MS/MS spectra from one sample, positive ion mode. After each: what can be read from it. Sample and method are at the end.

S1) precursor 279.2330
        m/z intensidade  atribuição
   279.2320         999 precursor
   223.1649         127
   209.1529         180 C13H21O2+ (C5H10 lost)
   173.1336         147
   137.1324         310 C10H17+ (C8H14O2 lost)
   123.1156         253
   109.1008         429 C8H13+ (C10H18O2 lost)
    95.0849         593 C7H11+ (C11H20O2 lost)
    81.0695         466 C6H9+ (C12H22O2 lost)
    79.0520         155
Interpretation: Composition C18H31O2+; not identified further. This scan alone may not settle the call. Eluted at 5.8 min.

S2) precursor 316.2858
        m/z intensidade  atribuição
   316.2849         999 precursor
   298.2742          36 C18H36NO2+ (H2O lost)
   296.2932          24
   256.2355          51
   255.2285         125
   107.0866          32
   106.0860         759 C4H12NO2+
    88.0762         223  C4H10NO+
Interpretation: Ion C18H38NO3+, likely [M+H]+ of C18H37NO3; structure open. This scan alone may not settle the call. Eluted at 5.8 min.
Candidates for C18H37NO3 [M+H]+, with the chance of each: N,N-bis(2-hydroxyethyl)tetradecanamide, CCCCCCCCCCCCCC(=O)N(CCO)CCO, p=38%; none of these, p=62%

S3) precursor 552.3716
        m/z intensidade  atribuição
   549.3295         112
   474.3449         224
   473.3461         999 C30H49O2S+ (CH5NO3 lost)
   308.2667          96
   307.2626         365 C20H35O2+
   263.2312         225
   133.0812         270
   109.1057         100
    95.0842          98
    89.0589         118
Interpretation: Best ion formula, uncertain: C31H54NO5S+. Eluted at 5.8 min.
